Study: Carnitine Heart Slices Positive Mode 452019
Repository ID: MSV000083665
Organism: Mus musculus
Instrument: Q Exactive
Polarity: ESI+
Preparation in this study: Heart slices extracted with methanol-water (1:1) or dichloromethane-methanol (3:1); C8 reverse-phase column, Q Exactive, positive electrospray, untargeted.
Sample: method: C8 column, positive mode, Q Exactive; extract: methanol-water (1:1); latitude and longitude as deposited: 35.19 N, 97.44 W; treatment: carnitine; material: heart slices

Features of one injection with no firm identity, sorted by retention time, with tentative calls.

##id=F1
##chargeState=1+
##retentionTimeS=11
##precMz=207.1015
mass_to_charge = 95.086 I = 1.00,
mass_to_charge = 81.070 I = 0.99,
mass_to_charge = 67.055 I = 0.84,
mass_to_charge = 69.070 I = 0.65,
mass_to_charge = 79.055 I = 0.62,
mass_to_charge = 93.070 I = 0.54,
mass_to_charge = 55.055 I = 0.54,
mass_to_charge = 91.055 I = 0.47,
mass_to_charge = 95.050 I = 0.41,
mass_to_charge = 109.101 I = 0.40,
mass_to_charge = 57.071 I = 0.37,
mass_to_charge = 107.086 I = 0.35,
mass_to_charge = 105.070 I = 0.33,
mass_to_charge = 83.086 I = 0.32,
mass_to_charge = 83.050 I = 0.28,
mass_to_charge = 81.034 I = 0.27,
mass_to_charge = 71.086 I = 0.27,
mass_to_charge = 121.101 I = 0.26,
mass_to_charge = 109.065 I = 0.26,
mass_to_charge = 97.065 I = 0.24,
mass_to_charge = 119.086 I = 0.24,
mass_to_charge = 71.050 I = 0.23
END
Losses from the precursor: C3H2O3 to 121.101. By mass alone: 121.101 C9H13+, 119.086 C9H11+, 109.101 C8H13+, 109.065 C7H9O+, 107.086 C8H11+, 105.070 C8H9+, 97.065 C6H9O+, 95.086 C7H11+, 95.050 C6H7O+, 93.070 C7H9+, 91.055 C7H7+, 83.086 C6H11+, 83.050 C5H7O+, 81.070 C6H9+, 81.034 C5H5O+, 79.055 C6H7+, 71.086 C5H11+, 71.050 C4H7O+, 69.070 C5H9+, 67.055 C5H7+, 57.071 C4H9+, 55.055 C4H7+. Commonly read as 91.055 (benzyl or tropylium), though other structures fit.

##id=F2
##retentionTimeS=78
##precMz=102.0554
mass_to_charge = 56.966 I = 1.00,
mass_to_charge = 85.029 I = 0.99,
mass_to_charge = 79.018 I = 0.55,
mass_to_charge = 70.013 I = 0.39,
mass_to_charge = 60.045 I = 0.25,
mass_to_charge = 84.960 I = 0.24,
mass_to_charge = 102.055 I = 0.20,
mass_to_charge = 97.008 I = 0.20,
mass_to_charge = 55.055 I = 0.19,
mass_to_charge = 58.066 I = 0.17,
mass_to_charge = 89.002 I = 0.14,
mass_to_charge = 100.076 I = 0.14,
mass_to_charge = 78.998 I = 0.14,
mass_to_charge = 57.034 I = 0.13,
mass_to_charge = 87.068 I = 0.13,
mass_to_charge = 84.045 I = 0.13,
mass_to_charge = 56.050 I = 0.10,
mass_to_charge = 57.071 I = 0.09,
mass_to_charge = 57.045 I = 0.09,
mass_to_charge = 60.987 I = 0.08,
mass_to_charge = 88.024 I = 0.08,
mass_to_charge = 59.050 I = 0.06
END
Tentative composition C4H8NO2+. Some main peaks are unassigned, so the spectrum may be mixed.

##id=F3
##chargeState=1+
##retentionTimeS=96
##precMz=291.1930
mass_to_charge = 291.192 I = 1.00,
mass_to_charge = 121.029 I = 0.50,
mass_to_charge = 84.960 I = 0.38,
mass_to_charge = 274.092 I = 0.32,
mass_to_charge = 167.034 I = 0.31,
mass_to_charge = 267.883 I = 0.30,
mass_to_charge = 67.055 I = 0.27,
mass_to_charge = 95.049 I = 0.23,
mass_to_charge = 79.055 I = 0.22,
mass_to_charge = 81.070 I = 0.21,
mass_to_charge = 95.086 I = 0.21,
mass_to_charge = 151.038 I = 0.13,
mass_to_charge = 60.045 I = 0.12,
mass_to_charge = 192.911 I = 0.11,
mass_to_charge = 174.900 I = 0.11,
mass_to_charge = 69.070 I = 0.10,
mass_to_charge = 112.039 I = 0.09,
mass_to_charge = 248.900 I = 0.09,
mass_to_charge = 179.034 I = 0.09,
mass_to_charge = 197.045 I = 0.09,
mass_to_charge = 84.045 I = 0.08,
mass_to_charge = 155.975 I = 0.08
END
Composition C16H28NaO3+; not identified further. This ion alone may not settle the call.

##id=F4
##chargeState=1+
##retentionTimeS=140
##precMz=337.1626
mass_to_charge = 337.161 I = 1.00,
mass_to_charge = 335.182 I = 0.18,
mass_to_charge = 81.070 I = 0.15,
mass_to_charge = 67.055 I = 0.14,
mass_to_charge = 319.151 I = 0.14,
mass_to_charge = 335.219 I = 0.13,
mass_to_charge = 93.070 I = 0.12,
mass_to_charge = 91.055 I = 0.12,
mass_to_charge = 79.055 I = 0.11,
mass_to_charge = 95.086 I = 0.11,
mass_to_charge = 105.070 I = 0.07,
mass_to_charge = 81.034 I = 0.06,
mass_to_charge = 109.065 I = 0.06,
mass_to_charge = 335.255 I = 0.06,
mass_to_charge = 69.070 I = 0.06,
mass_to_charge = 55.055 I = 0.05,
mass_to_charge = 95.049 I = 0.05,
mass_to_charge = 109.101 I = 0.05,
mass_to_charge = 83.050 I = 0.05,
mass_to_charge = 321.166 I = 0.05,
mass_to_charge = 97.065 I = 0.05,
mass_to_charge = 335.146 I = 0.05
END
By mass alone: 109.101 C8H13+, 109.065 C7H9O+, 105.070 C8H9+, 97.065 C6H9O+, 95.086 C7H11+, 95.049 C6H7O+, 93.070 C7H9+, 91.055 C7H7+, 83.050 C5H7O+, 81.070 C6H9+, 81.034 C5H5O+, 79.055 C6H7+, 69.070 C5H9+, 67.055 C5H7+, 55.055 C4H7+. Commonly read as 91.055 (benzyl or tropylium), though other structures fit.

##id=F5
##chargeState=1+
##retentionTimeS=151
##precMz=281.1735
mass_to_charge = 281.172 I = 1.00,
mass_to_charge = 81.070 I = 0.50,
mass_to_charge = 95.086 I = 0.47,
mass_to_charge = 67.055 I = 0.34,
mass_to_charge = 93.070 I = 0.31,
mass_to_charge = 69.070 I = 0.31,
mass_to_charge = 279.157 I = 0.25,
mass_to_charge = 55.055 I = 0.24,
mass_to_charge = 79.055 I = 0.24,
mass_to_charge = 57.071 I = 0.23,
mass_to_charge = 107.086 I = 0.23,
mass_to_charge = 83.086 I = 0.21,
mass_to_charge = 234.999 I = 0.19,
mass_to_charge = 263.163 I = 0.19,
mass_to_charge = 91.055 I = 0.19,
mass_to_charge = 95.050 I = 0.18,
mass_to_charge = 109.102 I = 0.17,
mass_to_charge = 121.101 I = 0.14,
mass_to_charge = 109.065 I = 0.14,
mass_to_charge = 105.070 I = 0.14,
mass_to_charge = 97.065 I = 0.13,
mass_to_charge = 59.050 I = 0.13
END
Ion C14H26NaO4+, likely [M+Na]+ of C14H26O4; structure open. Estimated probability 0.72.
Candidates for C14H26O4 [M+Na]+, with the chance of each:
  0.16 Tetradecanedioic acid, O=C(O)CCCCCCCCCCCCC(=O)O
  0.84 not listed
Fragment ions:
  281.172 precursor
  263.163 C14H24NaO3+ (loss of H2O)
  121.101 C9H13+ (loss of C5H13NaO4)
  109.102 C8H13+ (loss of C6H13NaO4)
  109.065 C7H9O+ (loss of C7H17NaO3)
  107.086 C8H11+ (loss of C6H15NaO4)
  105.070 C8H9+ (loss of C6H17NaO4)
  97.065 C6H9O+ (loss of C8H17NaO3)
  95.086 C7H11+ (loss of C7H15NaO4)
  95.050 C6H7O+ (loss of C8H19NaO3)
  93.070 C7H9+ (loss of C7H17NaO4)
  91.055 C7H7+ (loss of C7H19NaO4)
  83.086 C6H11+ (loss of C8H15NaO4)
  81.070 C6H9+
  79.055 C6H7+
  69.070 C5H9+
  67.055 C5H7+
  59.050 C3H7O+
  57.071 C4H9+
  55.055 C4H7+

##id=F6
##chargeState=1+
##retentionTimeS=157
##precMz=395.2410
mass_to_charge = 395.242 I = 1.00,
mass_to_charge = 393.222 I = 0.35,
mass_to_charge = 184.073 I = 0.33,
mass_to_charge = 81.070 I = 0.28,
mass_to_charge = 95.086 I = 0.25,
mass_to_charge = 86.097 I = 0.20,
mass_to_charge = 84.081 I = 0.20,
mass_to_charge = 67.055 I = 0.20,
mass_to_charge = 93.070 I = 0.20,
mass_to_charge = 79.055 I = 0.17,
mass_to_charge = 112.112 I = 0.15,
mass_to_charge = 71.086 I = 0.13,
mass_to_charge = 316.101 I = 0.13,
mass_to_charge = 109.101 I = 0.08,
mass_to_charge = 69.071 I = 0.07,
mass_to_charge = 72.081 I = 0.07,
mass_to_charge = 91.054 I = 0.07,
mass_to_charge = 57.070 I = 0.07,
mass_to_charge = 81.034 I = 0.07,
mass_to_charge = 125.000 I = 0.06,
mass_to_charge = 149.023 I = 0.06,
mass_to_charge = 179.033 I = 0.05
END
By mass alone: 112.112 C7H14N+, 109.101 C8H13+, 95.086 C7H11+, 93.070 C7H9+, 91.054 C7H7+, 86.097 C5H12N+, 84.081 C5H10N+, 81.070 C6H9+, 81.034 C5H5O+, 79.055 C6H7+, 72.081 C4H10N+, 71.086 C5H11+, 69.071 C5H9+, 67.055 C5H7+, 57.070 C4H9+. Commonly read as 91.054 (benzyl or tropylium), 84.081 (lysine or pipecolate immonium), though other structures fit.

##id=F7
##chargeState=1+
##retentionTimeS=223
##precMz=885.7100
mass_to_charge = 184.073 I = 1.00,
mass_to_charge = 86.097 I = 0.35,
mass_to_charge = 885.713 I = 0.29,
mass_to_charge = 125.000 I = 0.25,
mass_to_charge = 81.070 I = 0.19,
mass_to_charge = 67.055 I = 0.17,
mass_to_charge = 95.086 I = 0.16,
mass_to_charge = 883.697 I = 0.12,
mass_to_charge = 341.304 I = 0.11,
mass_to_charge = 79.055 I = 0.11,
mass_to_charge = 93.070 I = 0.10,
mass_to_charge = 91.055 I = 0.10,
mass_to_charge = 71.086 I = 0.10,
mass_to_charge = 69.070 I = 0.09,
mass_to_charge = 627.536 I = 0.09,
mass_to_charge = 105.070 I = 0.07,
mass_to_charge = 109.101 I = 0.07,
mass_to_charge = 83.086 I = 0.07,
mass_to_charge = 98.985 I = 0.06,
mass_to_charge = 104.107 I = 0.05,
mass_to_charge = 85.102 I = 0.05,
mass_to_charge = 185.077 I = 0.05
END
By mass alone: 109.101 C8H13+, 105.070 C8H9+, 104.107 C5H14NO+, 95.086 C7H11+, 93.070 C7H9+, 91.055 C7H7+, 86.097 C5H12N+, 85.102 C6H13+, 83.086 C6H11+, 81.070 C6H9+, 79.055 C6H7+, 71.086 C5H11+, 69.070 C5H9+, 67.055 C5H7+.

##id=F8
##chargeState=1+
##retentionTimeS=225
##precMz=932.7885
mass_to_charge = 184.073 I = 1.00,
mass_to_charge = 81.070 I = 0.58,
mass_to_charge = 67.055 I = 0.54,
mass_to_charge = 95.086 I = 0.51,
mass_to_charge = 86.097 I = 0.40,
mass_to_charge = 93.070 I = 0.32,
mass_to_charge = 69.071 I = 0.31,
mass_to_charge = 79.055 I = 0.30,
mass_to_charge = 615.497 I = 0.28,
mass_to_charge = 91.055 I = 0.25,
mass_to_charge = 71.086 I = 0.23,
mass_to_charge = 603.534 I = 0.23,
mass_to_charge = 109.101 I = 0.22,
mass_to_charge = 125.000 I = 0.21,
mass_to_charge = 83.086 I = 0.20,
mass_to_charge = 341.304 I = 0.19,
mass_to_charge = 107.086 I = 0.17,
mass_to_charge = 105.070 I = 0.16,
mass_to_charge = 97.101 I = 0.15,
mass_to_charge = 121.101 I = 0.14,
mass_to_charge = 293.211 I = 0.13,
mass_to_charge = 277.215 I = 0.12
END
By mass alone: 121.101 C9H13+, 109.101 C8H13+, 107.086 C8H11+, 105.070 C8H9+, 97.101 C7H13+, 95.086 C7H11+, 93.070 C7H9+, 91.055 C7H7+, 86.097 C5H12N+, 83.086 C6H11+, 81.070 C6H9+, 79.055 C6H7+, 71.086 C5H11+, 69.071 C5H9+, 67.055 C5H7+. Commonly read as 91.055 (benzyl or tropylium), though other structures fit.

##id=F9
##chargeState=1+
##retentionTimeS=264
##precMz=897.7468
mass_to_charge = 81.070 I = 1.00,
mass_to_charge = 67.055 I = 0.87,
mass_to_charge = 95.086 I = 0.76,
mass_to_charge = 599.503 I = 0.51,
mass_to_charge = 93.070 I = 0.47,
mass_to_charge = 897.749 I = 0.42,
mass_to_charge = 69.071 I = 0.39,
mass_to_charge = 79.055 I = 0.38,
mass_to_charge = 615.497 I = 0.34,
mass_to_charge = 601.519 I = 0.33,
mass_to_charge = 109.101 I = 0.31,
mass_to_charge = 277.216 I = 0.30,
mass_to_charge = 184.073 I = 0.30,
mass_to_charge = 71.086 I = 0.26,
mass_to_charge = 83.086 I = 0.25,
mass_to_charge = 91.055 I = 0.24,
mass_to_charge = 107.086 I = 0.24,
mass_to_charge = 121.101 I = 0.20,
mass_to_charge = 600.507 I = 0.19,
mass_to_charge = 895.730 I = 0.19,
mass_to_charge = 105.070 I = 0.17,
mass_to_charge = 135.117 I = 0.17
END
By mass alone: 135.117 C10H15+, 121.101 C9H13+, 109.101 C8H13+, 107.086 C8H11+, 105.070 C8H9+, 95.086 C7H11+, 93.070 C7H9+, 91.055 C7H7+, 83.086 C6H11+, 81.070 C6H9+, 79.055 C6H7+, 71.086 C5H11+, 69.071 C5H9+, 67.055 C5H7+. Commonly read as 91.055 (benzyl or tropylium), though other structures fit.

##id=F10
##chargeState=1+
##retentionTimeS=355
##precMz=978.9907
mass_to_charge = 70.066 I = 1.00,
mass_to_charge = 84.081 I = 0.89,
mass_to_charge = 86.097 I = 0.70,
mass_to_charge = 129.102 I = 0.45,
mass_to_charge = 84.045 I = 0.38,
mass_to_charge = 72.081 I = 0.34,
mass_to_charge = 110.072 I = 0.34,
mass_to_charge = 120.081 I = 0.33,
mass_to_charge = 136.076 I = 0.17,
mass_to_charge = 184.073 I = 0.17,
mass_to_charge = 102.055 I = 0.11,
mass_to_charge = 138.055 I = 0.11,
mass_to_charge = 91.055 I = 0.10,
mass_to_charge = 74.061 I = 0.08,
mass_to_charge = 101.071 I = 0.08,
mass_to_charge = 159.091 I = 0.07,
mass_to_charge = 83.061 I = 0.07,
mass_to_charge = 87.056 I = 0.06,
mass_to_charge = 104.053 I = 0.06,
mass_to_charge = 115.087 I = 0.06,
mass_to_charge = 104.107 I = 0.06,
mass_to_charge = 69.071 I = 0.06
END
By mass alone: 120.081 C8H10N+, 115.087 C5H11N2O+, 110.072 C5H8N3+, 104.107 C5H14NO+, 102.055 C4H8NO2+, 101.071 C4H9N2O+, 91.055 C7H7+, 87.056 C3H7N2O+, 86.097 C5H12N+, 84.081 C5H10N+, 84.045 C4H6NO+, 83.061 C4H7N2+, 74.061 C3H8NO+, 72.081 C4H10N+, 70.066 C4H8N+, 69.071 C5H9+. Commonly read as 120.081 (phenylalanine immonium), 110.072 (histidine immonium), 84.081 (lysine or pipecolate immonium), though other structures fit.

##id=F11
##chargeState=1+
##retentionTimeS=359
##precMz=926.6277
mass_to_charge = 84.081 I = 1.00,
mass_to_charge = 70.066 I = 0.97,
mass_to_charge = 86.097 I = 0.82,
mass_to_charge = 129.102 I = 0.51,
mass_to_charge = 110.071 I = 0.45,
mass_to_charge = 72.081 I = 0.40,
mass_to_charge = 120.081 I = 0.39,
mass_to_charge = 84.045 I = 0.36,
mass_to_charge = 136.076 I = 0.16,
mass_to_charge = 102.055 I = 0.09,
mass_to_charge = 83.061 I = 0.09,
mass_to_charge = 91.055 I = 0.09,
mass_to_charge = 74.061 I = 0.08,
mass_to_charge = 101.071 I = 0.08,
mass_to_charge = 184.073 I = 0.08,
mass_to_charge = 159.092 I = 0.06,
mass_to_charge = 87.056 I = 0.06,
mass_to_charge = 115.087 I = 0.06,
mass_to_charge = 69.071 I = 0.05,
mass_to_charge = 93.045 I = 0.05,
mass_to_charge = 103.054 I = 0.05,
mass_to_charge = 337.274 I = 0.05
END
By mass alone: 159.092 C10H11N2+, 120.081 C8H10N+, 115.087 C5H11N2O+, 110.071 C5H8N3+, 103.054 C8H7+, 102.055 C4H8NO2+, 101.071 C4H9N2O+, 93.045 C5H5N2+, 91.055 C7H7+, 87.056 C3H7N2O+, 86.097 C5H12N+, 84.081 C5H10N+, 84.045 C4H6NO+, 83.061 C4H7N2+, 74.061 C3H8NO+, 72.081 C4H10N+, 70.066 C4H8N+, 69.071 C5H9+. Commonly read as 120.081 (phenylalanine immonium), 110.071 (histidine immonium), 84.081 (lysine or pipecolate immonium), though other structures fit.

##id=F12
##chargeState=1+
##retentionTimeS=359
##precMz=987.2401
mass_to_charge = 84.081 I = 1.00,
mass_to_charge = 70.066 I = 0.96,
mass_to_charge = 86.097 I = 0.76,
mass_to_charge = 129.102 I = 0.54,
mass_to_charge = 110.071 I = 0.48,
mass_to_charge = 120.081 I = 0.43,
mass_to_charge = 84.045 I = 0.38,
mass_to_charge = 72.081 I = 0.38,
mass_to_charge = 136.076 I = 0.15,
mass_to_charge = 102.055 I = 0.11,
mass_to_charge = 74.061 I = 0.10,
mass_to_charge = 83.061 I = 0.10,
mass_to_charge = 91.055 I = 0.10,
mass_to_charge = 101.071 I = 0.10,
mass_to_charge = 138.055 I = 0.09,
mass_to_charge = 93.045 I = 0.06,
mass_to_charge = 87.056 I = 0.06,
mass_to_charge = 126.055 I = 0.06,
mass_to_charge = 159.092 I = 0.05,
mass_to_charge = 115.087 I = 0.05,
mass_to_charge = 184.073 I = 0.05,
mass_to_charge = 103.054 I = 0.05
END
By mass alone: 159.092 C10H11N2+, 120.081 C8H10N+, 115.087 C5H11N2O+, 110.071 C5H8N3+, 102.055 C4H8NO2+, 101.071 C4H9N2O+, 93.045 C5H5N2+, 91.055 C7H7+, 87.056 C3H7N2O+, 86.097 C5H12N+, 84.081 C5H10N+, 84.045 C4H6NO+, 83.061 C4H7N2+, 74.061 C3H8NO+, 72.081 C4H10N+, 70.066 C4H8N+. Commonly read as 120.081 (phenylalanine immonium), 110.071 (histidine immonium), 84.081 (lysine or pipecolate immonium), though other structures fit.

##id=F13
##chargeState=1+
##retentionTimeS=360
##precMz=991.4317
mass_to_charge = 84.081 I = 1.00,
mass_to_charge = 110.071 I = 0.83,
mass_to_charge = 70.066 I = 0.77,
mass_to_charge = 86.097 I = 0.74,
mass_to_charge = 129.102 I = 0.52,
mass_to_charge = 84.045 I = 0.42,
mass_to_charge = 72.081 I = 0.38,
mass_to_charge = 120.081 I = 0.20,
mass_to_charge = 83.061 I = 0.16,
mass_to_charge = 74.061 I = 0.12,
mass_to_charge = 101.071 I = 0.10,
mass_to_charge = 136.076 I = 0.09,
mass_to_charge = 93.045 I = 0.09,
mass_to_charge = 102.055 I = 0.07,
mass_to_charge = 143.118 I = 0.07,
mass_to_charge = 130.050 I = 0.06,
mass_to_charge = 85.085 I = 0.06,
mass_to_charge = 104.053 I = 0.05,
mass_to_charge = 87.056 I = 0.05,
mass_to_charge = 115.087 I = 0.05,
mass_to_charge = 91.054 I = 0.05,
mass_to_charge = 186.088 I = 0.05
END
By mass alone: 136.076 C8H10NO+, 130.050 C5H8NO3+, 120.081 C8H10N+, 110.071 C5H8N3+, 102.055 C4H8NO2+, 101.071 C4H9N2O+, 93.045 C5H5N2+, 87.056 C3H7N2O+, 86.097 C5H12N+, 84.081 C5H10N+, 84.045 C4H6NO+, 83.061 C4H7N2+, 74.061 C3H8NO+, 72.081 C4H10N+, 70.066 C4H8N+. Commonly read as 120.081 (phenylalanine immonium), 110.071 (histidine immonium), 86.097 (leucine or isoleucine immonium), though other structures fit.

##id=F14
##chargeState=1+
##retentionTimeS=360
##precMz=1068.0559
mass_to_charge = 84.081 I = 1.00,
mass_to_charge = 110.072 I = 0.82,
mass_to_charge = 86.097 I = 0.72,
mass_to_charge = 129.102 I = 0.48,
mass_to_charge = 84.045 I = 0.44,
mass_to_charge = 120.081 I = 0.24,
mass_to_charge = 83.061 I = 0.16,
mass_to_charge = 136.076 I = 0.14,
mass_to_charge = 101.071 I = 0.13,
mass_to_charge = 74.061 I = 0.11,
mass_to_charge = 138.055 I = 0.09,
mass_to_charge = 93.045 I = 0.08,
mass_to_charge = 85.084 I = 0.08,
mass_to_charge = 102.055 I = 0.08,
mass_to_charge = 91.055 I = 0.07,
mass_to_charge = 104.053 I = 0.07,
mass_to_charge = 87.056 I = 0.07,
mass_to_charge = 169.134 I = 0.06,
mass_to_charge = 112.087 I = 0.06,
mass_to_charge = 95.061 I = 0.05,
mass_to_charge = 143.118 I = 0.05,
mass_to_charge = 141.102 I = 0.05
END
By mass alone: 136.076 C8H10NO+, 120.081 C8H10N+, 112.087 C5H10N3+, 110.072 C5H8N3+, 102.055 C4H8NO2+, 101.071 C4H9N2O+, 95.061 C5H7N2+, 93.045 C5H5N2+, 91.055 C7H7+, 87.056 C3H7N2O+, 86.097 C5H12N+, 84.081 C5H10N+, 84.045 C4H6NO+, 83.061 C4H7N2+, 74.061 C3H8NO+. Commonly read as 120.081 (phenylalanine immonium), 110.072 (histidine immonium), 84.081 (lysine or pipecolate immonium), though other structures fit.

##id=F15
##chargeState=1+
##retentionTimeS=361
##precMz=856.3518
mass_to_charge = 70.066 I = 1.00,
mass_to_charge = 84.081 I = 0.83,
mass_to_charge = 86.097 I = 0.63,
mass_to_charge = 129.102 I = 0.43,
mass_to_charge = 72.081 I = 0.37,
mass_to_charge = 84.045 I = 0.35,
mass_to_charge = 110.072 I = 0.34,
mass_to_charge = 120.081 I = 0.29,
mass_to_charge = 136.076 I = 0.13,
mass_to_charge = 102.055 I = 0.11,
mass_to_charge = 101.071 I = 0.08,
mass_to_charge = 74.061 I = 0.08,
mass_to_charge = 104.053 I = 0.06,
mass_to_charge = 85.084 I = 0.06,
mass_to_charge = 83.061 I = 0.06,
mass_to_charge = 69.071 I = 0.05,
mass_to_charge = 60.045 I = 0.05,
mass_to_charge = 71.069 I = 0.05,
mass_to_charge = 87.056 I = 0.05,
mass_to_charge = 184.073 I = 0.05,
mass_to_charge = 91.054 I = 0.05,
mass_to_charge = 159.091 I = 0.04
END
By mass alone: 120.081 C8H10N+, 110.072 C5H8N3+, 102.055 C4H8NO2+, 101.071 C4H9N2O+, 86.097 C5H12N+, 84.081 C5H10N+, 84.045 C4H6NO+, 83.061 C4H7N2+, 74.061 C3H8NO+, 72.081 C4H10N+, 70.066 C4H8N+, 69.071 C5H9+. Commonly read as 120.081 (phenylalanine immonium), 110.072 (histidine immonium), 84.081 (lysine or pipecolate immonium), though other structures fit.
